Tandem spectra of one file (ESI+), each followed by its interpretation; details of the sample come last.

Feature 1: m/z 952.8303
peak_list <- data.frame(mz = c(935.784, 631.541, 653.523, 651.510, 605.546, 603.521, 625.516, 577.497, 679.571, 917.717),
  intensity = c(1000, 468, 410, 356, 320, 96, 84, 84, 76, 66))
Ion formula C61H110NO6+; adduct and structure open. A better scan would help confirm this. Elutes at 1683 s.

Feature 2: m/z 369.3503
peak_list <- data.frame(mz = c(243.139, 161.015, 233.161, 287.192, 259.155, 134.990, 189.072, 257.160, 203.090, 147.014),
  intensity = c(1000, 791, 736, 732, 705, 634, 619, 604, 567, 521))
Ion formula C27H45+; adduct and structure open. A better scan would help confirm this. Some main peaks are unassigned, so the spectrum may be mixed. Elutes at 1684 s.

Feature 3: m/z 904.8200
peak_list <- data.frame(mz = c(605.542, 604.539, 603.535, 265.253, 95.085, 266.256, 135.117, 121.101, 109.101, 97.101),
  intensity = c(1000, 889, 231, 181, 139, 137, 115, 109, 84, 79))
Best ion formula, uncertain: C57H108NO6+. What was isolated is the M+2 isotope of that ion. Elutes at 1684 s.

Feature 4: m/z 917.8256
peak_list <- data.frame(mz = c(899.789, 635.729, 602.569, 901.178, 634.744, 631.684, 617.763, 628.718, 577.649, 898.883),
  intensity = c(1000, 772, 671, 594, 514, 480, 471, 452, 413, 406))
Best ion formula, uncertain: C57H109N2O6+. A better scan would help confirm this. Elutes at 1685 s.

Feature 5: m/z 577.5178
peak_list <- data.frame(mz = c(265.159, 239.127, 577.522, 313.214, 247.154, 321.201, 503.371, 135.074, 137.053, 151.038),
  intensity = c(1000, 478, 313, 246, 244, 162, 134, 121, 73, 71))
Ion formula C37H69O4+; adduct and structure open. A better scan would help confirm this. Elutes at 1686 s.

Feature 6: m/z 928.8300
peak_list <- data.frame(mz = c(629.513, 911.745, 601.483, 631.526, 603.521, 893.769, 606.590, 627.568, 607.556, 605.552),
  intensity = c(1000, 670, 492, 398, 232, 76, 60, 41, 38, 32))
Ion formula C59H110NO6+; adduct and structure open. A better scan would help confirm this. Elutes at 1688 s.
Fragment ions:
- m/z 601.483 C38H65O5+
- m/z 603.521 C38H69NO4+•
- m/z 629.513 C40H69O5+

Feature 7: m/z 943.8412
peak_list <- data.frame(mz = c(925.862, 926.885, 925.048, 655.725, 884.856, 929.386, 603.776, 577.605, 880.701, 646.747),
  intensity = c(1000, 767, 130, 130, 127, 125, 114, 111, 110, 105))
Best ion formula, uncertain: C59H111N2O6+. Another ion of the same compound would help confirm this. Some main peaks are unassigned, so the spectrum may be mixed. Elutes at 1688 s.

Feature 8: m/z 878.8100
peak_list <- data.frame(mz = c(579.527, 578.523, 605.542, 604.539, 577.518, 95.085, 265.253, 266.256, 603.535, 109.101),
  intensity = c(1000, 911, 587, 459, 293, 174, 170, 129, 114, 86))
Best ion formula, uncertain: C55H106NO6+. What was isolated is the M+2 isotope of that ion. Elutes at 1691 s.

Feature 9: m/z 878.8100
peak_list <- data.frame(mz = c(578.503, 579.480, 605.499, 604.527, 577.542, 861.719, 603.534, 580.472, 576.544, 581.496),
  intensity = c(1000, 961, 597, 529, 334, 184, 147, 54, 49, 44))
Best ion formula, uncertain: C55H106NO6+. What was isolated is the M+2 isotope of that ion. Elutes at 1692 s.

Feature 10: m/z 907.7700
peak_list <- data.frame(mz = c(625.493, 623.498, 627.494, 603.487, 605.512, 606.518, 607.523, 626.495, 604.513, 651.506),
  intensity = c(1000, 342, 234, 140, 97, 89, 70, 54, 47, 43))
Best ion formula, uncertain: C57H104NaO6+. Elutes at 1692 s.

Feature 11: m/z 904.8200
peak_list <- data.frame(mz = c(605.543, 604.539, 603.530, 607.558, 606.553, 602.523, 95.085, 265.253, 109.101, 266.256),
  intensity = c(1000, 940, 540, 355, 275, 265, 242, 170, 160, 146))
Ion formula C57H108NO6+; adduct and structure open. What was isolated is the M+2 isotope of that ion. Elutes at 1694 s.

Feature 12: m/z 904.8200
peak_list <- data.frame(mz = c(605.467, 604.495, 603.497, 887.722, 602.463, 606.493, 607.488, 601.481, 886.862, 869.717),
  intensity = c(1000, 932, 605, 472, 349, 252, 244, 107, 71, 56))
Best ion formula, uncertain: C57H108NO6+. What was isolated is the M+2 isotope of that ion. Elutes at 1694 s.

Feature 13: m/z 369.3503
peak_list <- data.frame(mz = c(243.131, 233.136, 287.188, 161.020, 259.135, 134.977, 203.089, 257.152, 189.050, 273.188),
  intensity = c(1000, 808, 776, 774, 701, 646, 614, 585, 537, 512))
Ion formula C27H45+; adduct and structure open. A better scan would help confirm this. Some main peaks are unassigned, so the spectrum may be mixed. Elutes at 1695 s.

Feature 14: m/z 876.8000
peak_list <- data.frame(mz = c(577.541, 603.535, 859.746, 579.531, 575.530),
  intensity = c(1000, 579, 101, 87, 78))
Best ion formula, uncertain: C55H106NO6+. A better scan would help confirm this. Elutes at 1696 s.
Fragment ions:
- m/z 603.535 C39H71O4+

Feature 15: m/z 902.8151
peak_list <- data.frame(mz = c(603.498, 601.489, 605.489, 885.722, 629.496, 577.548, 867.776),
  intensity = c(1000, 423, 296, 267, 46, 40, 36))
Ion C57H108NO6+, likely [M+NH4]+ of C57H104O6; structure open. Likely class: Glycerolipids. A better scan would help confirm this. Elutes at 1696 s.
Fragment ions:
- m/z 603.498 C38H67O5+

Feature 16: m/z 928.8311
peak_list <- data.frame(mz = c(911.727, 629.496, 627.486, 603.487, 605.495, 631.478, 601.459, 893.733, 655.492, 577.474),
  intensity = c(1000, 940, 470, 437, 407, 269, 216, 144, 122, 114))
Best ion formula, uncertain: C59H110NO6+. Some main peaks are unassigned, so the spectrum may be mixed. Elutes at 1696 s.

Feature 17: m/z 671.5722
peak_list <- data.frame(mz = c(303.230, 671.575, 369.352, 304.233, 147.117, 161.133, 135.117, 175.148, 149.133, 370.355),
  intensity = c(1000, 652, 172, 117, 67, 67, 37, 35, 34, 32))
Tentatively the lipid CE 18:2 (C45H76O2, [M+Na]+). Elutes at 1698 s.
Fragment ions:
- m/z 147.117 C11H15+
- m/z 161.133 C12H17+
- m/z 303.230 C18H32NaO2+
- m/z 369.352 C27H45+
- m/z 671.575 precursor

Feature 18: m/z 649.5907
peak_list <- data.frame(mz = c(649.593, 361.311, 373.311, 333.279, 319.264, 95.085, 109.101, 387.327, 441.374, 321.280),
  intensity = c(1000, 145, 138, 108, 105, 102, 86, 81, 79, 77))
Best ion formula, uncertain: C45H77O2+. Elutes at 1703 s.
Fragment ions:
- m/z 95.085 C7H11+
- m/z 109.101 C8H13+
- m/z 319.264 C21H35O2+
- m/z 321.280 C21H37O2+
- m/z 333.279 C22H37O2+
- m/z 361.311 C24H41O2+
- m/z 373.311 C25H41O2+
- m/z 387.327 C26H43O2+
- m/z 441.374 C30H49O2+
- m/z 649.593 precursor

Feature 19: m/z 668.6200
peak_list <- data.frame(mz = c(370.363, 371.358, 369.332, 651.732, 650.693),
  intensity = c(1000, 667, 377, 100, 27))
Best ion formula, uncertain: C41H82NO5+. A better scan would help confirm this. Elutes at 1709 s.

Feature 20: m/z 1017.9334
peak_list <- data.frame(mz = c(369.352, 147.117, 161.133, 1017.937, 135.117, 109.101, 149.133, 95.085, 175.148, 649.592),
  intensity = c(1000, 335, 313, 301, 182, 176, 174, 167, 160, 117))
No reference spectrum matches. No formula scored well. By mass alone: 161.133 C12H17+, 149.133 C11H17+, 147.117 C11H15+, 135.117 C10H15+, 109.101 C8H13+, 95.085 C7H11+. Elutes at 1712 s.

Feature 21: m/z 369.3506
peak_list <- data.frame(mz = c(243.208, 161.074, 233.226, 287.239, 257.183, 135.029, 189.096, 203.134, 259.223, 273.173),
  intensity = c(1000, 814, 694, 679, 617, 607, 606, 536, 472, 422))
Ion formula C27H45+; adduct and structure open. A better scan would help confirm this. Some main peaks are unassigned, so the spectrum may be mixed. Elutes at 1714 s.

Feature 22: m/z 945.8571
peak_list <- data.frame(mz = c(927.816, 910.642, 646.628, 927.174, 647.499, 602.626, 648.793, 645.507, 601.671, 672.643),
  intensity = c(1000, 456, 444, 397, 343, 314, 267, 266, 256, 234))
Best ion formula, uncertain: C59H113N2O6+. Another ion of the same compound would help confirm this. Elutes at 1716 s.

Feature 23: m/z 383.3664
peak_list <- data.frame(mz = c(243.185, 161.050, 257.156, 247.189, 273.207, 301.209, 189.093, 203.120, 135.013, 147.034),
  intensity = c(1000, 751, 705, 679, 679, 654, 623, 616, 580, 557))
Ion formula C28H47+; adduct and structure open. A better scan would help confirm this. Some main peaks are unassigned, so the spectrum may be mixed. Elutes at 1718 s.

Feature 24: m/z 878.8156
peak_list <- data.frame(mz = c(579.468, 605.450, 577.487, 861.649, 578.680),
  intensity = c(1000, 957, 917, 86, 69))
Best ion formula, uncertain: C55H108NO6+. Some main peaks are unassigned, so the spectrum may be mixed. Elutes at 1722 s.

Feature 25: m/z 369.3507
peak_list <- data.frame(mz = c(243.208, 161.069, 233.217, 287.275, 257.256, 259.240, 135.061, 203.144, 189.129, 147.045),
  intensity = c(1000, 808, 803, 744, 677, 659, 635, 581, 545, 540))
Ion formula C27H45+; adduct and structure open. A better scan would help confirm this. Some main peaks are unassigned, so the spectrum may be mixed. Elutes at 1723 s.

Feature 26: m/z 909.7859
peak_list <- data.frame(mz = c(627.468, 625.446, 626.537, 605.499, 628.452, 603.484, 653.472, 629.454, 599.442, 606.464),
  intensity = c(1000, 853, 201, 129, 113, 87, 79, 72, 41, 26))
Ion formula C57H106NaO6+; adduct and structure open. A better scan would help confirm this. Some main peaks are unassigned, so the spectrum may be mixed. Elutes at 1725 s.

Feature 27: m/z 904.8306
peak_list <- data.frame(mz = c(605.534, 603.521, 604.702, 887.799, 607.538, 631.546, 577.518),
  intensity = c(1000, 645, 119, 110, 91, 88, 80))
Best ion formula, uncertain: C57H110NO6+. Elutes at 1730 s.

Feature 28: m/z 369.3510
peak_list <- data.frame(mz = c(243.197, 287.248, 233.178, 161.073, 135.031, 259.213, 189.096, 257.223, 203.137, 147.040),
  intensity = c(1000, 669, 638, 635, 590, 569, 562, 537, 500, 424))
Ion formula C27H45+; adduct and structure open. A better scan would help confirm this. Some main peaks are unassigned, so the spectrum may be mixed. Elutes at 1732 s.

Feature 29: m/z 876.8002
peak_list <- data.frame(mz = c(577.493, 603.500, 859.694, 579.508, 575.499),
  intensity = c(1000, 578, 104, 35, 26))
Best ion formula, uncertain: C55H106NO6+. Some main peaks are unassigned, so the spectrum may be mixed. Elutes at 1733 s.

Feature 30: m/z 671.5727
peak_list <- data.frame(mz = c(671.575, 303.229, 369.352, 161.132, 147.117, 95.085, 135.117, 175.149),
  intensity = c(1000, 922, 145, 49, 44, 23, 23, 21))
Tentatively the lipid CE 18:2 (C45H76O2, [M+Na]+). Elutes at 1736 s.
Fragment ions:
- m/z 147.117 C11H15+
- m/z 161.132 C12H17+
- m/z 303.229 C18H32NaO2+
- m/z 369.352 C27H45+
- m/z 671.575 precursor

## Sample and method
Sample origin: Homo sapiens
Mass spectrometer: LTQ Velos ETD
Preparation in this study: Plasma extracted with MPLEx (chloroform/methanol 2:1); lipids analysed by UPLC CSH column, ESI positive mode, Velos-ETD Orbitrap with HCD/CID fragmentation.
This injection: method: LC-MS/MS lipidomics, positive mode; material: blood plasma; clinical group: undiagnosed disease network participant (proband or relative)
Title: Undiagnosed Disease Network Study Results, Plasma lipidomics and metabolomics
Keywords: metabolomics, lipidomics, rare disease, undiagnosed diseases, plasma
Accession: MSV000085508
